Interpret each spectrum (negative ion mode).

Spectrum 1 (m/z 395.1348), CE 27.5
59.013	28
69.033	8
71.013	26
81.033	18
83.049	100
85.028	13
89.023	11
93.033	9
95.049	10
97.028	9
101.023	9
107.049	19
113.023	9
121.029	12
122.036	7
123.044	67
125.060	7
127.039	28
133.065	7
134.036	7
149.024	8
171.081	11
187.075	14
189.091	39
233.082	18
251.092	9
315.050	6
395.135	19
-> Mass differences fit C6H10O5 to 233.082. Low-mass fragments fit 122.036 C5H4N3O-.

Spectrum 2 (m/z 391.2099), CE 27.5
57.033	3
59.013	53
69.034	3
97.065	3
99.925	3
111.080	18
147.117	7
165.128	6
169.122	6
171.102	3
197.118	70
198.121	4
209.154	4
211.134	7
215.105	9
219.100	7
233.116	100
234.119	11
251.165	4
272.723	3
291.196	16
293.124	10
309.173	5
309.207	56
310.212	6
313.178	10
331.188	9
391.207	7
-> No annotation.

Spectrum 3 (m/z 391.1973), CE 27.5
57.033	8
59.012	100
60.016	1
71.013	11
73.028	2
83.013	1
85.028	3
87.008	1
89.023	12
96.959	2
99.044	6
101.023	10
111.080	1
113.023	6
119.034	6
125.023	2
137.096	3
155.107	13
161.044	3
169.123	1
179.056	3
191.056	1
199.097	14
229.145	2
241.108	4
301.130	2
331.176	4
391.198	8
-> Best ion formula, uncertain: C18H31O9-. This spectrum alone may not be enough to confirm it.

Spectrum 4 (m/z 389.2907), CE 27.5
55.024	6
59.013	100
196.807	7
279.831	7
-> Best ion formula, uncertain: C21H41O6-.

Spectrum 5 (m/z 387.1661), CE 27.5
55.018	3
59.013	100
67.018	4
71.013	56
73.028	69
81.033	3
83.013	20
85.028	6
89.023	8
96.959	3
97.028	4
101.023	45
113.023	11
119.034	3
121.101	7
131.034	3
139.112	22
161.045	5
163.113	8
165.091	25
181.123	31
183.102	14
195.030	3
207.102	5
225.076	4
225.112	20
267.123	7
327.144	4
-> Best ion formula, uncertain: C18H27O9-. This spectrum alone may not be enough to confirm it.

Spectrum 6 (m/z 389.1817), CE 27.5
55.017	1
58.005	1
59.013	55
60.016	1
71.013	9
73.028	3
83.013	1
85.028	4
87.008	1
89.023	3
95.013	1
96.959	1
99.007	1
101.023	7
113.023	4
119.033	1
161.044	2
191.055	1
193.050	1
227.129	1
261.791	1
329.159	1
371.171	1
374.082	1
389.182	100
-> Tentative formulas, best first: C19H25N4O5-, score 0.38.

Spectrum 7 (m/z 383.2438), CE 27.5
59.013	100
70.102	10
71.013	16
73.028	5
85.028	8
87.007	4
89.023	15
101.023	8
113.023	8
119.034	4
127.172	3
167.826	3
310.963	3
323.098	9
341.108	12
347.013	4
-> Best ion formula, uncertain: C21H35O6-. This spectrum alone may not be enough to confirm it.

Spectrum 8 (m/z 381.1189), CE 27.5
59.012	4
71.012	2
79.956	2
93.033	1
96.959	6
105.069	1
107.012	1
107.049	3
108.021	12
119.049	2
123.008	1
133.065	1
136.016	22
147.044	2
148.052	10
149.060	16
151.002	1
177.055	100	C10H9O3-
178.058	5
215.206	1
271.025	2
301.036	4
315.051	3
-> C18H21O9-; most likely C18H22O9 as [M-H]-. No structure assigned.

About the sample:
Organism listed for the study: Oenanthe javanica
Mass spectrometer: Q Exactive
Data set: Reference metabolome of Oenanthe javanica, several tissues, redundant spectra removed
